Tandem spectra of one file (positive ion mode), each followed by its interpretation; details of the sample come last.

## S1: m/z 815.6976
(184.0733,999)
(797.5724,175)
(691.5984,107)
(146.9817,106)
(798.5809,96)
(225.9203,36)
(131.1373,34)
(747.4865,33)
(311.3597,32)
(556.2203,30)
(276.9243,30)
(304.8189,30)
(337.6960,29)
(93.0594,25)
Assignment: Ion formula probably C47H96N2O6P+. A better scan would help confirm this. (p = 0.88). Retention 23.8 min.
Peak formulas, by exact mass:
691.5984: C40H84O6P+ (C7H12N2 lost)
184.0733: C5H15NO4P+

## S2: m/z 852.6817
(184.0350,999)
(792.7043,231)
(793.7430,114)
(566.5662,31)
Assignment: Ion formula probably C50H95NO7P+. A better scan would help confirm this. Retention 23.8 min.

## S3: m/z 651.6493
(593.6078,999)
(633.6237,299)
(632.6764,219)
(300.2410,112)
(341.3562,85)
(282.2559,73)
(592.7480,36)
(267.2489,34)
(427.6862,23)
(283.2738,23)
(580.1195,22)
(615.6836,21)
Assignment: Likely inorganic or metal-containing ion. A better scan would help confirm this. (p = 0.78). Retention 23.8 min.

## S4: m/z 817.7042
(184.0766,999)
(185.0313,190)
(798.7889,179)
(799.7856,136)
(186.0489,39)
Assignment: Ion formula probably C47H96N2O6P+. What was isolated is the M+2 isotope of that ion. (p = 0.58). Retention 24.0 min.

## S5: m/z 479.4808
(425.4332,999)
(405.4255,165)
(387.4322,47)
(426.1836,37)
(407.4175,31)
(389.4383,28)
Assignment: Ion formula probably C32H63O2+. This ion alone may not settle the call. (p = 0.60). Retention 24.1 min.
Peak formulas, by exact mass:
425.4332: C28H57O2+ (C4H6 lost)

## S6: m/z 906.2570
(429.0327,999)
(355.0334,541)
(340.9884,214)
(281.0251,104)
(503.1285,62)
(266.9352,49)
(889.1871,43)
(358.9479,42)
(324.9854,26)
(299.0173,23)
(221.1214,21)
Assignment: Likely siloxane background ion. A better scan would help confirm this. (p = 0.93). Retention 24.1 min.

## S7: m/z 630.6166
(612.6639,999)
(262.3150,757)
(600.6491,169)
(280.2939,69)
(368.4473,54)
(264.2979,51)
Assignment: Ion formula probably C42H80NO2+. A better scan would help confirm this. Much of the strong signal is not assigned to this ion. Retention 24.4 min.

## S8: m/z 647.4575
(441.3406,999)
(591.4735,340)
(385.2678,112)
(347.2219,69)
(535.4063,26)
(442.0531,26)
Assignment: Ion formula C42H64O3P+; adduct and structure open. A better scan would help confirm this. Retention 24.5 min.

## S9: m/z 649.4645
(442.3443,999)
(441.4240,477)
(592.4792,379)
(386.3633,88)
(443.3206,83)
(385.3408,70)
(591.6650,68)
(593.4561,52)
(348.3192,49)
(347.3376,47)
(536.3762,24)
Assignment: Ion formula probably C42H64O3P+. What was isolated is the M+2 isotope of that ion. Retention 24.6 min.

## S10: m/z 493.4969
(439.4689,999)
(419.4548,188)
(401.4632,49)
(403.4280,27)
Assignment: Ion formula probably C33H65O2+. A better scan would help confirm this. Retention 24.6 min.

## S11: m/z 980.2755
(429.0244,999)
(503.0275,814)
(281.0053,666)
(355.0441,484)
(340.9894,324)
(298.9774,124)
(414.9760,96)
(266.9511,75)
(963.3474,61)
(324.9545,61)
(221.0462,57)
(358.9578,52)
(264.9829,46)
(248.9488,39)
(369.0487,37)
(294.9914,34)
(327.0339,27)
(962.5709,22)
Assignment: Likely siloxane background ion. A better scan would help confirm this. (p = 0.93). Retention 24.6 min.

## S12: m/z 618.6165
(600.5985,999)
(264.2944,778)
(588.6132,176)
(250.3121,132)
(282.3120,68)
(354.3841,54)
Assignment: Ion formula C41H80NO2+; adduct and structure open. A better scan would help confirm this. Retention 24.8 min.

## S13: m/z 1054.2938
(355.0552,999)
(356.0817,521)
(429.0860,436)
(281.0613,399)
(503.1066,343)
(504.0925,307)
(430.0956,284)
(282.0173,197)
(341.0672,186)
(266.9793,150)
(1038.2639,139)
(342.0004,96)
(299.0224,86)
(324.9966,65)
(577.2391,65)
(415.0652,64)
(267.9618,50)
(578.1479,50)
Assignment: Likely siloxane background ion. A better scan would help confirm this. (p = 0.93). Retention 24.9 min.

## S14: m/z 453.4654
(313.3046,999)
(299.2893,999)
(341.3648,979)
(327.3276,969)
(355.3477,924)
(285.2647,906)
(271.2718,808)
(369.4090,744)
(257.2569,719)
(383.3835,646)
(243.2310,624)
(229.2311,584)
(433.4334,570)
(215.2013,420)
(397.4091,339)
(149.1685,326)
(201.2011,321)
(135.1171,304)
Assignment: Ion formula probably C30H61O2+. Much of the strong signal is not assigned to this ion. Retention 25.0 min.

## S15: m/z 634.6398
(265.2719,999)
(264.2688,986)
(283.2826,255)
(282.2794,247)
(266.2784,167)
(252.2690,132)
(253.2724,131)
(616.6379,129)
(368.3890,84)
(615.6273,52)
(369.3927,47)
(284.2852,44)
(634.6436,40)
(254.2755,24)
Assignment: Ion formula probably C42H82NO2+. What was isolated is the M+2 isotope of that ion. Retention 25.1 min.

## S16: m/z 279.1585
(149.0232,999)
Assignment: Likely formula C16H22O4 ([M+H]+, ion C16H23O4+). A better scan would help confirm this. (p = 0.81). Retention 25.4 min.
Possible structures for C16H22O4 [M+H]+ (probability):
Dibutyl phthalate, CCCCOC(=O)c1ccccc1C(=O)OCCCC 0.25
Diisobutyl phthalate, CC(C)COC(=O)c1ccccc1C(=O)OCC(C)C 0.07
Octyl hydrogen phthalate, CCCCCCCCOC(=O)c1ccccc1C(=O)O 0.05
something else 0.63
Peak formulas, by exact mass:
149.0232: C8H5O3+ (C8H18O lost)

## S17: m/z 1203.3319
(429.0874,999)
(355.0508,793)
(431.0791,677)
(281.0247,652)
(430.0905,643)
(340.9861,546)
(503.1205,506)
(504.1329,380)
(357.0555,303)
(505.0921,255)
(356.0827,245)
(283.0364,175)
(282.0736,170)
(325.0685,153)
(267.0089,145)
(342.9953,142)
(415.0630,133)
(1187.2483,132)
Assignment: Likely siloxane background ion. A better scan would help confirm this. (p = 0.93). Retention 25.7 min.

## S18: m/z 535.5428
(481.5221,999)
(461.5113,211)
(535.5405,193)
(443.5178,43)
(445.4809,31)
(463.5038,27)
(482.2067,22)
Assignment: Ion formula probably C36H71O2+. A better scan would help confirm this. Much of the strong signal is not assigned to this ion. Retention 25.8 min.

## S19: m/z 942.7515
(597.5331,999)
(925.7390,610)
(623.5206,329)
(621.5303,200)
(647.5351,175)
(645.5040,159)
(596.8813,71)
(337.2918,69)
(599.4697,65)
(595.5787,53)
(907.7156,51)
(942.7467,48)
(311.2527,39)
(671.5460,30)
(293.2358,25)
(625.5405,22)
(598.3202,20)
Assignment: Ion formula probably C61H100NO6+. Class: Glycerolipids. (p = 0.76). Retention 25.9 min.
Peak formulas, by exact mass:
942.7467: C61H100NO6+ precursor
907.7156: C61H95O5+ (H2O + NH3 lost)
623.5206: C45H67O+
621.5303: C38H71NO5+•
595.5787: C42H75O+

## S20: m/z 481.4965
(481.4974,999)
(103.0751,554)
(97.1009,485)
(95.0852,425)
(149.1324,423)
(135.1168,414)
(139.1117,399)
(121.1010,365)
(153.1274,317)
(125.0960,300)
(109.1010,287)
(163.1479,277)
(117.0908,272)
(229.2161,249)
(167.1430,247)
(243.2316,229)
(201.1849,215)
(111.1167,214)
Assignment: Tentatively Methyl hentriacontanoate, CCCCCCCCCCCCCCCCCCCCCCCCCCCCCCC(=O)OC or a related isomer (C32H64O2, [M+H]+). (p = 0.51). Retention 25.9 min.
Possible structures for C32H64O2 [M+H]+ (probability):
Methyl hentriacontanoate, CCCCCCCCCCCCCCCCCCCCCCCCCCCCCCC(=O)OC 0.21
ethyl triacontanoate, CCCCCCCCCCCCCCCCCCCCCCCCCCCCCC(=O)OCC 0.05
hexyl hexacosanoate, CCCCCCCCCCCCCCCCCCCCCCCCCC(=O)OCCCCCC 0.04
something else 0.70
Peak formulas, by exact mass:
481.4974: C32H65O2+ precursor
243.2316: C15H31O2+
229.2161: C14H29O2+
201.1849: C12H25O2+
167.1430: C11H19O+
163.1479: C12H19+
153.1274: C10H17O+
149.1324: C11H17+
139.1117: C9H15O+
135.1168: C10H15+
125.0960: C8H13O+
121.1010: C9H13+
117.0908: C6H13O2+
111.1167: C8H15+
109.1010: C8H13+
103.0751: C5H11O2+
97.1009: C7H13+
95.0852: C7H11+

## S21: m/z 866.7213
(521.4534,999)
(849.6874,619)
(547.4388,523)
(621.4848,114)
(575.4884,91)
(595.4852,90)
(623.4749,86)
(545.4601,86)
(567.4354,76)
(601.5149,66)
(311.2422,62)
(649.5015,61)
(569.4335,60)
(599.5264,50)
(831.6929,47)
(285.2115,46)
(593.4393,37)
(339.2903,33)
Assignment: Ion formula C55H96NO6+; adduct and structure open. Retention 26.1 min.

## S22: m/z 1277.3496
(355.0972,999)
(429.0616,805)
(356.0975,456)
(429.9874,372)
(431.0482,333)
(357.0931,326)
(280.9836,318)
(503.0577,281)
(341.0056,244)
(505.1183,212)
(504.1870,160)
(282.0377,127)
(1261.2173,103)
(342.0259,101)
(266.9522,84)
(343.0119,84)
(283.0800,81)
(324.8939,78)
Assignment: Likely siloxane background ion. A better scan would help confirm this. (p = 0.93). Retention 26.1 min.

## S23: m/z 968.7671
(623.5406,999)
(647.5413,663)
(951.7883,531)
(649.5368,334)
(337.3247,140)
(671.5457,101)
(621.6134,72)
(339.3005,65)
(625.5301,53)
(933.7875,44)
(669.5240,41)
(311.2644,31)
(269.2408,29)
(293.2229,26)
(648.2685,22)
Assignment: Ion formula probably C63H102NO6+. Retention 26.2 min.
Peak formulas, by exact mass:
671.5457: C42H73NO5+•
669.5240: C46H69O3+
647.5413: C44H71O3+
623.5406: C42H71O3+

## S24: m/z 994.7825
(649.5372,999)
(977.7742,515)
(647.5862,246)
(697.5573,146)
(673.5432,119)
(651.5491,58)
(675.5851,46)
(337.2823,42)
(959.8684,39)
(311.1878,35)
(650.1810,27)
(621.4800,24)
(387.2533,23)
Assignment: Ion formula probably C65H104NO6+. Class: Glycerolipids. (p = 0.86). Retention 26.2 min.
Peak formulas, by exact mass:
697.5573: C48H73O3+
675.5851: C50H75+
673.5432: C45H71NO3+•
651.5491: C47H71O+
649.5372: C40H73O6+
647.5862: C41H77NO4+•

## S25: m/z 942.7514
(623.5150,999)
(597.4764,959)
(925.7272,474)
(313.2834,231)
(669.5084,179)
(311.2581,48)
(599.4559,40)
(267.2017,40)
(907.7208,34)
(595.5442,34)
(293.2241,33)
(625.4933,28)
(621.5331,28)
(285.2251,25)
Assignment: Ion formula C61H100NO6+; adduct and structure open. (p = 1.00). Retention 26.2 min.
Peak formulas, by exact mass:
925.7272: C61H97O6+ (NH3 lost)
669.5084: C42H69O6+
597.4764: C38H63NO4+•
311.2581: C19H35O3+

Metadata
Species: Homo sapiens
Study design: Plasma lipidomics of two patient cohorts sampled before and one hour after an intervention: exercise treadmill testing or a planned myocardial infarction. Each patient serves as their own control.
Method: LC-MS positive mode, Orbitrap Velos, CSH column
Material: plasma
Extract: modified Folch chloroform/methanol
Dataset: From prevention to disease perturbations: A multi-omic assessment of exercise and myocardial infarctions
